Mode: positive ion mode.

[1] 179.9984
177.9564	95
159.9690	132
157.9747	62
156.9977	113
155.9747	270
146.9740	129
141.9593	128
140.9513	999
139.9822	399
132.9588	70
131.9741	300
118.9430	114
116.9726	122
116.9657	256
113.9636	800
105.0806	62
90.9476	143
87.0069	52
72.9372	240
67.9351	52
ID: Likely inorganic or metal-containing ion. Observed at 416 s.

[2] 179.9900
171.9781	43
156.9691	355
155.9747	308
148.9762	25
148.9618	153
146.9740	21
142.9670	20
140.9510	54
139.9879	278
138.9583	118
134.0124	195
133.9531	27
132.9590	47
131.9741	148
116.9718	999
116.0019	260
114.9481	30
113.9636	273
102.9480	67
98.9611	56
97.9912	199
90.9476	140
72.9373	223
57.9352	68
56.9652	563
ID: Likely inorganic or metal-containing ion. Observed at 608 s.

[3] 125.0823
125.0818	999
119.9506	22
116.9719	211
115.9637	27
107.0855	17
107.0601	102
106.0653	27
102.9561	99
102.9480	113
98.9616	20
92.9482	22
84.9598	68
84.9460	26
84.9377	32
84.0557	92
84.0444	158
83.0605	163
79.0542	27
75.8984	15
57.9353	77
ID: Ion formula probably C5H9N4+. This spectrum alone may not be enough to confirm it. Observed at 630 s.

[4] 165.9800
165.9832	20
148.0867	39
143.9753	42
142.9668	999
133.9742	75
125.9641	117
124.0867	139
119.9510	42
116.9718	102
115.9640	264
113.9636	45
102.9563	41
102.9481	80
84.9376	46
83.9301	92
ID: Likely inorganic or metal-containing ion. Observed at 631 s.

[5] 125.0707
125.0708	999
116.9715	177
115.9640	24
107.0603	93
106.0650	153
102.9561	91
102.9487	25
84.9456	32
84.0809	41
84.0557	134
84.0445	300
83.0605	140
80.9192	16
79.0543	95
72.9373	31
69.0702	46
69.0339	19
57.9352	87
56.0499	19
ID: Composition C6H9N2O+; not identified further. Observed at 636 s.

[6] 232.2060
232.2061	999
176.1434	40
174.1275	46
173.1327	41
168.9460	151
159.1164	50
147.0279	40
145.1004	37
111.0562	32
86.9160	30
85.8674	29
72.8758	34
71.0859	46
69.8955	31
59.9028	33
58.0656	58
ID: Ion formula probably C16H26N+. Observed at 642 s.

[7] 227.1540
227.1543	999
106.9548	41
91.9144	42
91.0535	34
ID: Ion formula probably C15H19N2+. Observed at 642 s.

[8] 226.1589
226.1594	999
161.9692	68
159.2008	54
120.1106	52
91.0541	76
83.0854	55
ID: Composition C16H20N+; not identified further. Observed at 642 s.

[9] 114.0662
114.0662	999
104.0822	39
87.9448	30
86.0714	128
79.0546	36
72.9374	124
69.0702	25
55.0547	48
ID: Tentatively Creatinine, CN1CC(=O)NC1=N (C4H7N3O, [M+H]+). Observed at 645 s.

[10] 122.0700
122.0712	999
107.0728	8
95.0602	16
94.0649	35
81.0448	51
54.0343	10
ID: Losses from the precursor: HCN to 95.0602. Observed at 825 s.

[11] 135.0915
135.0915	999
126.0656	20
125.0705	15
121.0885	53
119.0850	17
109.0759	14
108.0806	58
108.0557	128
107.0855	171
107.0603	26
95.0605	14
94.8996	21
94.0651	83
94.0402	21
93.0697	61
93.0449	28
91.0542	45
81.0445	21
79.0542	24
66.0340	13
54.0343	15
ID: Composition C8H11N2+; not identified further. Observed at 827 s.

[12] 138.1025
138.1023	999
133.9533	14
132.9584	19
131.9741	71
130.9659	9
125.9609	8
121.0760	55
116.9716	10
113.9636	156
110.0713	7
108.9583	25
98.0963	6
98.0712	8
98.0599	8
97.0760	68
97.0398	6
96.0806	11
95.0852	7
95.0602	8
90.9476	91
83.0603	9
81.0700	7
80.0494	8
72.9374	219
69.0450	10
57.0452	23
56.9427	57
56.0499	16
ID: Composition C7H12N3+; not identified further. Observed at 831 s.

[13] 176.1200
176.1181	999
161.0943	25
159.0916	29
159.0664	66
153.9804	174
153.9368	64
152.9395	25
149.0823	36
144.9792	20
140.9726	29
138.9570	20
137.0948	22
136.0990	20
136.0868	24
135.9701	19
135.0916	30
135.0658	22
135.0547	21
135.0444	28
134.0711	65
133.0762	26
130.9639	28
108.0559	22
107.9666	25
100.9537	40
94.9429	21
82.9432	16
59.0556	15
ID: Unknown. Observed at 833 s.

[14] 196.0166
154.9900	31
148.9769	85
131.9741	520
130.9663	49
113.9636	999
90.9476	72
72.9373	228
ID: Likely inorganic or metal-containing ion. Observed at 834 s.

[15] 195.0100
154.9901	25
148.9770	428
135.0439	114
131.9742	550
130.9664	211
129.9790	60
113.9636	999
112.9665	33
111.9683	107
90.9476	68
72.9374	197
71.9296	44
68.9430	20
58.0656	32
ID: Likely inorganic or metal-containing ion. Observed at 834 s.

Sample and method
Acquired on: Q Exactive
Sample: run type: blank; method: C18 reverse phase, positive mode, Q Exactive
Title: ONR Primary - Rat - plasma
